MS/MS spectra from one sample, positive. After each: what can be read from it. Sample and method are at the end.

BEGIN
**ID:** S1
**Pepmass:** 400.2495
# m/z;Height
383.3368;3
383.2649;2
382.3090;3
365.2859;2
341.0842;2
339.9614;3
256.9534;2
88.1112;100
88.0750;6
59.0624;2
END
By mass alone: 88.1112 C5H14N+, 88.0750 C4H10NO+. Candidate ion formulas, none certain: C24H34NO4+ (43% of fragment height). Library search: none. Retention time: 0.2 min.

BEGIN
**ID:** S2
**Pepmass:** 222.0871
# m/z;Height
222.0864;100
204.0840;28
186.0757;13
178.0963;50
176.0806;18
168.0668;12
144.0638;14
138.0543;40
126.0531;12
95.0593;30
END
C10H12N3O3+; most likely C10H11N3O3 as [M+H]+. No structure assigned. Retention time: 0.4 min.
Fragment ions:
- 222.0864 = precursor
- 178.0963 = C9H12N3O+
- 176.0806 = C9H10N3O+
- 138.0543 = C7H8NO2+
- 95.0593 = C5H7N2+

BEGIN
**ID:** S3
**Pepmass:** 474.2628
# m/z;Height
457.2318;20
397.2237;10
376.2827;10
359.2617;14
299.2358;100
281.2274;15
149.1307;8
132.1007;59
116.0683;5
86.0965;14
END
Tentative composition C23H41NO7P+. Retention time: 0.4 min.
Fragment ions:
- 457.2318 = C23H38O7P+
- 376.2827 = C23H38NO3+
- 299.2358 = C21H31O+
- 281.2274 = C21H29+

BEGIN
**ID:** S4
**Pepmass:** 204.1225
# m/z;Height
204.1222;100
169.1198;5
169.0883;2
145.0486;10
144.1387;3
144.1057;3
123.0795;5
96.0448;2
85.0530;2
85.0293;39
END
The ion is C9H18NO4+. Retention time: 0.4 min.

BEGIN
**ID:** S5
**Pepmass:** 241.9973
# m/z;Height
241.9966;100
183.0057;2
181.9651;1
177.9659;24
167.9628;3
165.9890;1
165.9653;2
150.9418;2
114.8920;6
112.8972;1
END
Reads as inorganic or metal-containing ion. Retention time: 0.4 min.

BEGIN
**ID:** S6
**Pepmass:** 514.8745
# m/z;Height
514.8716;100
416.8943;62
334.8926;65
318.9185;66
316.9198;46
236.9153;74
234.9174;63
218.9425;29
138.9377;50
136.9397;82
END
Reads as inorganic or metal-containing ion. Retention time: 0.4 min.

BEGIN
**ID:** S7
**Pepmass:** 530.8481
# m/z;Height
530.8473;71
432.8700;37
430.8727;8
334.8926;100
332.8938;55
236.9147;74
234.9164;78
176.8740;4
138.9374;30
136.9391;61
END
Reads as inorganic or metal-containing ion. Retention time: 0.4 min.

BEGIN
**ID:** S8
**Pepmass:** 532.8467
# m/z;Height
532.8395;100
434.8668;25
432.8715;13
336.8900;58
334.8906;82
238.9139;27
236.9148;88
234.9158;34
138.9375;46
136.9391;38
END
Reads as inorganic or metal-containing ion. Retention time: 0.4 min.

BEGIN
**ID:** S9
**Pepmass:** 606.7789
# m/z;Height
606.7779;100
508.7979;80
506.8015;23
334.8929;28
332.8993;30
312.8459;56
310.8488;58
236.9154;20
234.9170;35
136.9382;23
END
Reads as inorganic or metal-containing ion. Retention time: 0.5 min.

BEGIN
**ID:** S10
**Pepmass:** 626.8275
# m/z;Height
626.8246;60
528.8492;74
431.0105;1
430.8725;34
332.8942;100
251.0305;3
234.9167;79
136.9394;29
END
Reads as inorganic or metal-containing ion. Retention time: 0.5 min.

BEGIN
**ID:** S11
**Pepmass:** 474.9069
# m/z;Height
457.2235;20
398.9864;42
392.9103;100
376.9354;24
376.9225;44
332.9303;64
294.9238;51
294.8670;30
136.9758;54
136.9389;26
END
Reads as inorganic or metal-containing ion. Retention time: 0.5 min.

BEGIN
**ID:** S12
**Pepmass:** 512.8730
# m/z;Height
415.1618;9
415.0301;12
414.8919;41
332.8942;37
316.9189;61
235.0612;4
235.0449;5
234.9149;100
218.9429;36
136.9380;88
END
Reads as inorganic or metal-containing ion. Retention time: 0.5 min.

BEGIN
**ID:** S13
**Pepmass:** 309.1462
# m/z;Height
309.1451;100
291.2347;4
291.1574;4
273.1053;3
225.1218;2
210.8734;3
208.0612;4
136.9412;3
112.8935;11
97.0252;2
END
Tentative composition C15H21N2O5+. This spectrum alone may not be enough to confirm it. Retention time: 0.5 min.

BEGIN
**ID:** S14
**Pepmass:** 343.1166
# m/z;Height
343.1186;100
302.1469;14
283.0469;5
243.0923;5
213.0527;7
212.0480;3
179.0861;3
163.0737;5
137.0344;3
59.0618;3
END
Formula: undetermined. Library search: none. Retention time: 0.5 min.

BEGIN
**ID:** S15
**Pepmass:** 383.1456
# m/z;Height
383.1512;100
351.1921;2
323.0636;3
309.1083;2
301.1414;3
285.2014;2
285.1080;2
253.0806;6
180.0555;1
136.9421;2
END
Formula: undetermined. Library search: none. Retention time: 0.5 min.

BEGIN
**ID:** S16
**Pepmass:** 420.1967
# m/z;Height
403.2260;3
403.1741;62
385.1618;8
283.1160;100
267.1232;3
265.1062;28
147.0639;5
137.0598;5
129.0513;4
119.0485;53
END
Candidate ion formulas, none certain: C20H31NNaO7+ (83% of fragment height). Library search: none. Retention time: 0.6 min.

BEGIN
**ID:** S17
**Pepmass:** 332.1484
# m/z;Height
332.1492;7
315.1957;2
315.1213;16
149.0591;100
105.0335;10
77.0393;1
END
Likely Diethylene glycol dibenzoate, O=C(OCCOCCOC(=O)c1ccccc1)c1ccccc1 (C18H18O5, [M+NH4]+). Retention time: 0.6 min.
Candidates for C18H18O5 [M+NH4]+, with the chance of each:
- Diethylene glycol dibenzoate, O=C(OCCOCCOC(=O)c1ccccc1)c1ccccc1, p=0.87
- something else, p=0.13
Fragment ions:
- 332.1492 = precursor
- 315.1213 = C18H19O5+
- 149.0591 = C9H9O2+
- 105.0335 = C7H5O+ benzoyl

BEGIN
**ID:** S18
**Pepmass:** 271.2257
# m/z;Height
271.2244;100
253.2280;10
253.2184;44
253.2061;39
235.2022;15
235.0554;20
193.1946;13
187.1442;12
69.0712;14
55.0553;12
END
Tentative composition C16H31O3+. Retention time: 0.8 min.

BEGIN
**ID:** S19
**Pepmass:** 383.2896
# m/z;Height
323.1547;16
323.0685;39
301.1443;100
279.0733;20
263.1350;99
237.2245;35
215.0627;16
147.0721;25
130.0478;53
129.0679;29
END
Tentative composition C21H39N2O4+. Retention time: 0.8 min.

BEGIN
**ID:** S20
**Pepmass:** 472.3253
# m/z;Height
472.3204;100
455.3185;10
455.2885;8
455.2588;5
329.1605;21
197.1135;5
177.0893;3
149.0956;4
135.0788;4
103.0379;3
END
By mass alone: 103.0379 C4H7O3+. Formula: undetermined. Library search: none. Retention time: 0.8 min.

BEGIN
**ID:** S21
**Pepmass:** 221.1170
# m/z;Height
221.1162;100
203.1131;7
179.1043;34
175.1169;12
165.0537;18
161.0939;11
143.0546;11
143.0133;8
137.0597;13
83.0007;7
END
Tentative composition C13H17O3+. This spectrum alone may not be enough to confirm it. Retention time: 0.9 min.

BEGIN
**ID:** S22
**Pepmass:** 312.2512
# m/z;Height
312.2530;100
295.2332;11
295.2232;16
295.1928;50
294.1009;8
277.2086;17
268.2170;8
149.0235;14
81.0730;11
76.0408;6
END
Precursor loses NH3 to 295.2232. Formula: undetermined. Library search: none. Retention time: 0.9 min.

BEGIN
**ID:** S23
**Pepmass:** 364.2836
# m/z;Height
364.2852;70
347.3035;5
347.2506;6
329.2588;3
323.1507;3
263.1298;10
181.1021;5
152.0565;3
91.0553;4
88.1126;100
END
Tentative composition C22H38NO3+. Retention time: 1.0 min.
Fragment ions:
- 364.2852 = precursor
- 88.1126 = C5H14N+

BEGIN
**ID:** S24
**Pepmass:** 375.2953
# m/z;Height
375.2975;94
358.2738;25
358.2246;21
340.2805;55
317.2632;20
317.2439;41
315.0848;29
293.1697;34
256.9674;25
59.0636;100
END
Formula: undetermined. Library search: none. Retention time: 1.0 min.

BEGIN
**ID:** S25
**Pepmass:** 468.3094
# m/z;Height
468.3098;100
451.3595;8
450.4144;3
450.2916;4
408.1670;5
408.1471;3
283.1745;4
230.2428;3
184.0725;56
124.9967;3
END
Formula: undetermined. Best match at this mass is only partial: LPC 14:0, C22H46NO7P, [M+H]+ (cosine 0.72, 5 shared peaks). Retention time: 1.0 min.

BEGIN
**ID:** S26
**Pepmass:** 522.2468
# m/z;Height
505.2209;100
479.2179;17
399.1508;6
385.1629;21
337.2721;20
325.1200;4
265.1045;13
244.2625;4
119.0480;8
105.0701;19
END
Precursor loses NH3 to 505.2209. By mass alone: 105.0701 C8H9+. Candidate ion formulas, none certain: C26H40N3O4S2+ (88% of fragment height). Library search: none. Retention time: 1.0 min.

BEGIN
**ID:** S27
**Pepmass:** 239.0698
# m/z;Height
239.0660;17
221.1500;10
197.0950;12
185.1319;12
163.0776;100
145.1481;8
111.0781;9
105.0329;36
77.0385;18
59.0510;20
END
Tentative composition C15H11O3+. This spectrum alone may not be enough to confirm it. Retention time: 1.1 min.

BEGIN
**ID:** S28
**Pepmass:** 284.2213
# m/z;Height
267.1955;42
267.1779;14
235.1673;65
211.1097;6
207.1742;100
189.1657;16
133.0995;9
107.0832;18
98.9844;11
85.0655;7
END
Precursor loses NH3 to 267.1955. By mass alone: 85.0655 C5H9O+. Formula: undetermined. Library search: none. Retention time: 1.1 min.

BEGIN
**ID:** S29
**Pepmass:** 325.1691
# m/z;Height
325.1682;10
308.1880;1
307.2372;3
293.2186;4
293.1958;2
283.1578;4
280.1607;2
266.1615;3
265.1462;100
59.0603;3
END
Precursor loses C2H4O2 to 265.1462. Candidate ion formulas, none certain: C15H25N4O2S+ (58% of fragment height). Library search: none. Retention time: 1.1 min.

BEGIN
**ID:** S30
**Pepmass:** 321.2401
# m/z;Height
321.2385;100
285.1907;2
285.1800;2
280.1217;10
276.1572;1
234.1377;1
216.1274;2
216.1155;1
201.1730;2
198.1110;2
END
The ion is C18H34NaO3+. This ion alone may not settle the call. Retention time: 1.1 min.

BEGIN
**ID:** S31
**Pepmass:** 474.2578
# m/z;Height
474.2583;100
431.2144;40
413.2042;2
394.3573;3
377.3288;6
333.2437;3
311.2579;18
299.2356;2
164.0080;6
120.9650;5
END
Tentatively the lipid LPE 16:1 (C21H42NO7P, [M+Na]+). Retention time: 1.1 min.
Fragment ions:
- 474.2583 = precursor
- 431.2144 = C19H37NaO7P+
- 413.2042 = C19H35NaO6P+
- 311.2579 = C19H35O3+
- 164.0080 = C2H8NNaO4P+

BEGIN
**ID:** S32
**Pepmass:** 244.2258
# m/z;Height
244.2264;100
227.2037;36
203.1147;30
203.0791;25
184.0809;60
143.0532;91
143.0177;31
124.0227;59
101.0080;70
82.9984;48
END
Formula: undetermined. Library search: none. Retention time: 1.2 min.

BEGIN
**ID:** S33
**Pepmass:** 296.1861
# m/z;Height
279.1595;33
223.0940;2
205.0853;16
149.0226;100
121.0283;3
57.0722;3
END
Precursor loses NH3 to 279.1595. Candidate ion formulas, none certain: C16H26NO4+ (71% of fragment height). Assuming C16H26NO4+: fragment formulas: 279.1595 C16H23O4+, 149.0226 C8H5O3+. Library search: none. Retention time: 1.2 min.

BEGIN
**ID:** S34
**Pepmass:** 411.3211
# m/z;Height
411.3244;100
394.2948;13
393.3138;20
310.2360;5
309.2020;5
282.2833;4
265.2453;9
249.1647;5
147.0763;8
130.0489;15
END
Precursor loses NH3 to 394.2948. By mass alone: 130.0489 C5H8NO3+. Formula: undetermined. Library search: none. Retention time: 1.2 min.

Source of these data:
Sample origin: Aedes albopictus
Study design: Aedes albopictus were reared under short-day (diapause-inducing) or long-day (diapause-averting) photoperiod. Eggs were snap-frozen 11 days after oviposition. The study compares metabolomic and lipidomic profiles of diapausing and non-diapausing eggs.
This injection: method: QTOF positive mode; material: eggs; time: 11 days post-oviposition; treatment: short day photoperiod (8h light:16h dark), diapause
Data set: Metabolomics Workbench ST000722 - GNPS - Metabolomics of Diapause in Aedes albopictus
Tags: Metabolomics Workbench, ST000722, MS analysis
